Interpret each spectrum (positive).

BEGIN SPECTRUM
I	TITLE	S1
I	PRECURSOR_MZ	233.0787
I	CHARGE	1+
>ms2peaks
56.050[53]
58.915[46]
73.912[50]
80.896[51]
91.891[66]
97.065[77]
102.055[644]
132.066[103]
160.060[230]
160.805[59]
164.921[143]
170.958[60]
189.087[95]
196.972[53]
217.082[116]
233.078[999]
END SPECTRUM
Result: Ion formula C11H14NaO4+; adduct and structure open. This ion alone may not settle the call. Much of the strong signal is not assigned to this ion. Retention time: 253 s.

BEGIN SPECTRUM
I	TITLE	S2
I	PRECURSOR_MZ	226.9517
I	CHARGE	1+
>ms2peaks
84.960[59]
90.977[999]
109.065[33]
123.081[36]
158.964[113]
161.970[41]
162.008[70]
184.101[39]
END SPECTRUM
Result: Reads as inorganic or metal-containing ion. (p = 0.80). Retention time: 253 s.

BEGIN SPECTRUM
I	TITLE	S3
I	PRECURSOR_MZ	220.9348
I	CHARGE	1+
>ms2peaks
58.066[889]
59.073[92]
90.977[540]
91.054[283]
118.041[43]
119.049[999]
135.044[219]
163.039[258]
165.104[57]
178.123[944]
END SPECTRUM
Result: No confident formula. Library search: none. Retention time: 254 s.

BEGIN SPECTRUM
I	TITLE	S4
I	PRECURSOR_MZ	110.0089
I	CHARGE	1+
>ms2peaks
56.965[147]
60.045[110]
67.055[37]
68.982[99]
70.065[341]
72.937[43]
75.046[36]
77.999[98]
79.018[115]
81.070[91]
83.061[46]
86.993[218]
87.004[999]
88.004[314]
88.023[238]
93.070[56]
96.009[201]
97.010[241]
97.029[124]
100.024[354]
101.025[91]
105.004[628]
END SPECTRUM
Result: Reads as magnesium adduct ion (MgC3H4NO2+). (p = 0.78). Retention time: 254 s.

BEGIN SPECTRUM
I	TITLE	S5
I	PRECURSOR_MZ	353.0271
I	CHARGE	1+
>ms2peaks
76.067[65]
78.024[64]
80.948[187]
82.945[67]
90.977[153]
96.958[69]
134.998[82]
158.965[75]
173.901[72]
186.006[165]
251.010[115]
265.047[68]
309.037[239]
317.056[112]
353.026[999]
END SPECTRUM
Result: Best ion formula, uncertain: C16H10NaO8+. A better scan would help confirm this. Retention time: 256 s.

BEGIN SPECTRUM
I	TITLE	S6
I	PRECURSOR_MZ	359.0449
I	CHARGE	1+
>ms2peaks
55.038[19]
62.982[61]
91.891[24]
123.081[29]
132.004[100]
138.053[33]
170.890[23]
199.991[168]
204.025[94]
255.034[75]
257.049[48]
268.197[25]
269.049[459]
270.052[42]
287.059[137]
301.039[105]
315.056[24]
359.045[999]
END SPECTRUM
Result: Candidate ion formulas, none certain: C9H12N4NaO10+ (score 0.61, explains 76%). If right, neutral C9H12N4O10, [M+Na]+. Assuming C9H12N4NaO10+: peaks explained: 315.056 C8H12N4NaO8+, 301.039 C7H10N4NaO8+, 287.059 C7H12N4NaO7+, 257.049 C6H10N4NaO6+, 204.025 C5H6N3O6+, 199.991 C3H3N3NaO6+, 138.053 C5H9NNaO2+. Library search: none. Retention time: 257 s.

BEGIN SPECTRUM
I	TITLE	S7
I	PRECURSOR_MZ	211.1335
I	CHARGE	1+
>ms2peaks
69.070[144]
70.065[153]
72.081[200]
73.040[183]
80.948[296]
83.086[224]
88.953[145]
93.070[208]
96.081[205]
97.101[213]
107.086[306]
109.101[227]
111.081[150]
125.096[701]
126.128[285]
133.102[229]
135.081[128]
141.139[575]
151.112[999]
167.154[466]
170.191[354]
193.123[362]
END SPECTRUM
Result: Mass differences fit H2O to 193.123, C2H4O2 to 151.112. Small ions: 151.112 C10H15O+, 141.139 C8H17N2+, 135.081 C9H11O+, 133.102 C10H13+, 125.096 C8H13O+, 111.081 C7H11O+, 109.101 C8H13+, 107.086 C8H11+, 97.101 C7H13+, 93.070 C7H9+, 83.086 C6H11+, 72.081 C4H10N+, 69.070 C5H9+. No confident formula. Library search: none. Retention time: 260 s.

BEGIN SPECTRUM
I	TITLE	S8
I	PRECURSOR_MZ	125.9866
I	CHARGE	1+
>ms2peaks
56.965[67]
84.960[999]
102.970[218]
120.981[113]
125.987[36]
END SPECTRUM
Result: Reads as calcium adduct ion (CaC3H4NO2+). (p = 0.65). Retention time: 260 s.

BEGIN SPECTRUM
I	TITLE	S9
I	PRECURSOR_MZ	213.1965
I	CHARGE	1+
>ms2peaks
55.055[143] "C4H7+"
69.070[284] "C5H9+"
72.081[260] "C4H10N+"
73.040[999] "C2H5N2O+"
83.086[187] "C6H11+"
88.076[416] "C4H10NO+"
95.086[261] "C7H11+"
96.081[154] "C6H10N+"
97.065[801] "C6H9O+"
97.101[268] "C7H13+"
98.097[196] "C6H12N+"
99.044[145]
100.112[605] "C6H14N+"
109.101[214] "C8H13+"
115.076[174]
123.081[196]
126.128[205] "C8H16N+ (loss of C4H9NO)"
141.139[221] "C8H17N2+ (loss of C4H8O)"
167.154[165] "C10H19N2+ (loss of C2H6O)"
169.170[241] "C10H21N2+ (loss of C2H4O)"
170.191[209] "C11H24N+ (loss of HNCO)"
213.197[782] "precursor"
END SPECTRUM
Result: Best ion formula, uncertain: C12H25N2O+. (p = 0.63). Retention time: 261 s.
Candidates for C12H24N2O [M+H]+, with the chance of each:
CCCCCCCCC=CCNC(N)=O (in silico), p=17%
not listed, p=83%

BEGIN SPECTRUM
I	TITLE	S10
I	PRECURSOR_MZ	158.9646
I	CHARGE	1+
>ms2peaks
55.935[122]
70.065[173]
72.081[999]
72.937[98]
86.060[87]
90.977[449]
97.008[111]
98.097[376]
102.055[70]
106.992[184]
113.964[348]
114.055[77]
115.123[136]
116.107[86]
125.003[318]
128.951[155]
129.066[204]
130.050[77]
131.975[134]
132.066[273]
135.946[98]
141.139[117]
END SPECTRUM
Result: Reads as inorganic or metal-containing ion. A better scan would help confirm this. (p = 0.77). Retention time: 261 s.

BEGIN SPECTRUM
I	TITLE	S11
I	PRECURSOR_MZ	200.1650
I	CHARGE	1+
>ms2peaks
67.055[197] "C5H7+"
69.070[182] "C5H9+"
71.049[156] "C4H7O+"
74.097[149]
81.070[704] "C6H9+"
85.065[324] "C5H9O+"
86.097[165]
95.086[546] "C7H11+"
114.115[160]
121.102[190] "C9H13+ (loss of C2H9NO2)"
123.081[135] "C8H11O+ (loss of C3H11NO)"
128.144[999]
128.951[290]
131.975[182]
141.139[337]
146.962[129]
147.117[350] "C11H15+ (loss of 2 H2O + NH3)"
158.962[143]
165.128[209] "C11H17O+ (loss of H2O + NH3)"
170.178[249]
172.076[161]
183.139[135] "C11H19O2+ (loss of NH3)"
END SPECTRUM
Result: Ion formula C11H22NO2+; adduct and structure open. A better scan would help confirm this. (p = 0.94). Retention time: 264 s.

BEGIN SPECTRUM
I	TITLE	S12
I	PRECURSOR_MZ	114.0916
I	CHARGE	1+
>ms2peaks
55.055[117] "C4H7+ (loss of C2H5NO)"
58.066[94] "C3H8N+ (loss of C3H4O)"
70.065[269] "C4H8N+ (loss of C2H4O)"
71.029[414]
72.028[69]
72.081[999] "C4H10N+ (loss of C2H2O)"
74.097[94]
80.035[142]
85.076[83]
96.081[268] "C6H10N+ (loss of H2O)"
98.097[37]
114.092[410] "precursor"
END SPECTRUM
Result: C6H12NO+; most likely C6H11NO as [M+H]+. No structure assigned. (p = 0.87). Retention time: 266 s.
Candidates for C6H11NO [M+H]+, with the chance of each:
3-iminohexan-2-one, CCCC(=N)C(C)=O, p=8%
2-Acetylpyrrolidine, CC(=O)C1CCCN1, p=5%
5-iminohexan-2-one, CC(=N)CCC(C)=O, p=3%
not listed, p=84%

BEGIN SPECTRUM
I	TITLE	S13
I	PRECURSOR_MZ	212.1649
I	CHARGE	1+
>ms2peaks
61.040[180]
69.070[172] "C5H9+"
72.081[124] "C4H10N+"
73.040[999]
81.070[105] "C6H9+"
82.945[127]
83.086[302] "C6H11+"
88.076[136] "C4H10NO+"
93.070[119] "C7H9+"
95.086[103] "C7H11+"
96.081[128] "C6H10N+"
97.065[111] "C6H9O+"
97.101[205] "C7H13+"
107.086[98] "C8H11+"
121.102[107] "C9H13+ (loss of C3H9NO2)"
126.128[184] "C8H16N+ (loss of C4H6O2)"
141.139[209]
149.133[223] "C11H17+ (loss of CH5NO2)"
166.159[282] "C11H20N+ (loss of CH2O2)"
167.155[176]
170.191[102]
212.165[322] "precursor"
END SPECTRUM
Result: Ion formula C12H22NO2+; adduct and structure open. (p = 0.99). Retention time: 269 s.

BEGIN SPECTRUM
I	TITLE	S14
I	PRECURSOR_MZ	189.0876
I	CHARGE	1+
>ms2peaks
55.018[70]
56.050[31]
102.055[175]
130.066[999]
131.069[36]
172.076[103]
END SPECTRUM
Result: Ion formula C7H13N2O4+; adduct and structure open. A better scan would help confirm this. Much of the strong signal is not assigned to this ion. Retention time: 269 s.

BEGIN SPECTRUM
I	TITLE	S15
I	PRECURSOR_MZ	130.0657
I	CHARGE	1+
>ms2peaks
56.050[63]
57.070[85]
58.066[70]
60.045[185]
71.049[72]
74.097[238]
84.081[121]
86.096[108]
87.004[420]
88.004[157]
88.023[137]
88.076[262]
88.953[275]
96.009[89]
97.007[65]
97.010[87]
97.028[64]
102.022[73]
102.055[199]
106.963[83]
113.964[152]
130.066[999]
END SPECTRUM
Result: Best ion formula, uncertain: C9H8N+. May be an in-source fragment. Much of the strong signal is not assigned to this ion. Retention time: 269 s.

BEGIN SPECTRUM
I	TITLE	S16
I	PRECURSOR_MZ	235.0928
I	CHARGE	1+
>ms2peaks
55.983[35]
56.050[225] "C3H6N+"
56.942[38]
57.998[43]
86.097[113] "C5H12N+"
90.949[48]
101.060[50] "C5H9O2+"
102.055[999] "C4H8NO2+"
103.059[51]
120.138[44]
126.128[81]
132.066[218] "C5H10NO3+"
160.061[406] "C6H10NO4+ (loss of C2H5NO2)"
171.076[54] "C7H11N2O3+ (loss of CH2O2 + H2O)"
172.979[50]
179.107[50]
189.087[217] "C7H13N2O4+ (loss of CH2O2)"
217.083[103] "C8H13N2O5+ (loss of H2O)"
218.191[52]
219.937[55]
220.828[51]
235.093[353] "precursor"
END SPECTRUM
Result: [M+H]+ of C8H14N2O6; best candidate, uncertain: Ethylenediaminetriacetic acid, O=C(O)CNCCN(CC(=O)O)CC(=O)O. Likely class: Carboxylic acids and derivatives. (p = 0.69). Retention time: 270 s.
Candidates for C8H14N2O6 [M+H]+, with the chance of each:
Ethylenediaminetriacetic acid, O=C(O)CNCCN(CC(=O)O)CC(=O)O, p=69%
not listed, p=31%

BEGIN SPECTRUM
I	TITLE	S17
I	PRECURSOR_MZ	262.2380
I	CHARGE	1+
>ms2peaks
56.050[43] "C3H6N+"
57.070[42] "C4H9+"
58.066[148] "C3H8N+"
74.060[50] "C3H8NO+"
80.948[123]
88.076[45] "C4H10NO+"
90.977[330]
122.082[50] "C4H12NO3+"
164.030[41]
169.086[47]
214.217[318] "C13H28NO+ (loss of CH4O2)"
215.220[95]
216.197[47] "C12H26NO2+ (loss of C2H6O)"
262.238[999] "precursor"
END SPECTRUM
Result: Ion formula C14H32NO3+; adduct and structure open. Likely class: Organonitrogen compounds. (p = 0.94). Retention time: 272 s.
Candidates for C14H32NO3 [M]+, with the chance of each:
CCCCCCCCCC[N+](O)(CCO)CCO (in silico), p=15%
not listed, p=85%

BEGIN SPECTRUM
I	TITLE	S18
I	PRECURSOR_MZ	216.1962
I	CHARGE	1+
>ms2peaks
55.055[61] "C4H7+"
57.070[67] "C4H9+"
69.070[108] "C5H9+"
80.948[999]
81.070[160] "C6H9+"
83.086[182] "C6H11+"
90.977[222]
93.070[77] "C7H9+"
95.086[103] "C7H11+"
97.065[73] "C6H9O+"
97.101[171] "C7H13+"
107.086[86] "C8H11+"
109.101[78] "C8H13+"
111.081[75] "C7H11O+"
121.101[142] "C9H13+ (loss of C3H13NO2)"
135.117[75] "C10H15+ (loss of C2H11NO2)"
139.112[70] "C9H15O+ (loss of C3H11NO)"
155.107[69]
163.148[279] "C12H19+ (loss of 2 H2O + NH3)"
181.159[215] "C12H21O+ (loss of H2O + NH3)"
183.102[60]
198.186[121] "C12H24NO+ (loss of H2O)"
END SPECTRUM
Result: Ion formula C12H26NO2+; adduct and structure open. (p = 1.00). Retention time: 273 s.

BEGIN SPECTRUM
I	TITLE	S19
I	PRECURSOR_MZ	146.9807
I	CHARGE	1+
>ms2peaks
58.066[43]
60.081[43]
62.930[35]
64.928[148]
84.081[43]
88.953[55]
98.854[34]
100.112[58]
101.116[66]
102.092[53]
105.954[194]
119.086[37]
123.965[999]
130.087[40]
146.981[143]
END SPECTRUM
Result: Reads as inorganic or metal-containing ion. (p = 0.80). Retention time: 275 s.

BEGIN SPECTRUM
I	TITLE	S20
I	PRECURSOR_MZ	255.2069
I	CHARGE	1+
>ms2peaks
57.070[79] "C4H9+"
73.040[98] "C2H5N2O+"
81.070[183] "C6H9+"
95.086[222] "C7H11+"
109.101[371] "C8H13+"
113.060[76] "C6H9O2+"
121.101[191] "C9H13+"
123.081[87] "C8H11O+"
123.117[394] "C9H15+"
135.117[89] "C10H15+"
137.133[75] "C10H17+"
141.103[218] "C7H13N2O+"
165.164[999] "C12H21+ (loss of C2H6N2O2)"
166.167[94]
179.107[95]
182.191[107] "C12H24N+ (loss of C2H3NO2)"
195.103[126]
225.196[431] "C13H25N2O+ (loss of CH2O)"
226.200[82]
232.928[135]
237.185[83]
255.207[935] "precursor"
END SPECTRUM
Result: Best ion formula, uncertain: C14H27N2O2+. (p = 0.81). Retention time: 276 s.

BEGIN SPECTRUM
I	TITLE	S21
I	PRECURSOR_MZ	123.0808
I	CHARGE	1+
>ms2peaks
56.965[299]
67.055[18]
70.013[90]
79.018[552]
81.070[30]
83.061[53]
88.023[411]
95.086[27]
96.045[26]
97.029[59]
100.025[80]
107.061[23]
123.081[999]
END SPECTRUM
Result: C8H11O+; most likely C8H10O as [M+H]+. No structure assigned. Retention time: 276 s.

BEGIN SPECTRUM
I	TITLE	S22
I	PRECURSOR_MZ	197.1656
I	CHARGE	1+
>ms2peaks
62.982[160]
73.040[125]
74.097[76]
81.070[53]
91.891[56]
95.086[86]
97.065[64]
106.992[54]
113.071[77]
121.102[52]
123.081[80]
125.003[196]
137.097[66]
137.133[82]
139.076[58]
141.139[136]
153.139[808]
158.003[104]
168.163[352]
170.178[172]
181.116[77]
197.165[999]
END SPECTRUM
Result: Small ions: 153.139 C9H17N2+, 141.139 C8H17N2+, 137.133 C10H17+, 137.097 C9H13O+, 123.081 C8H11O+, 121.102 C9H13+, 113.071 C5H9N2O+, 97.065 C6H9O+, 95.086 C7H11+, 81.070 C6H9+, 74.097 C4H12N+, 73.040 C2H5N2O+. Candidate ion formulas, none certain: C11H21N2O+ (score 0.33, explains 63%). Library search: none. Retention time: 276 s.

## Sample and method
Source: Rattus norvegicus
Acquired on: Q Exactive
Sex: female
Project: Nicotine Feeding Response Metabolomics
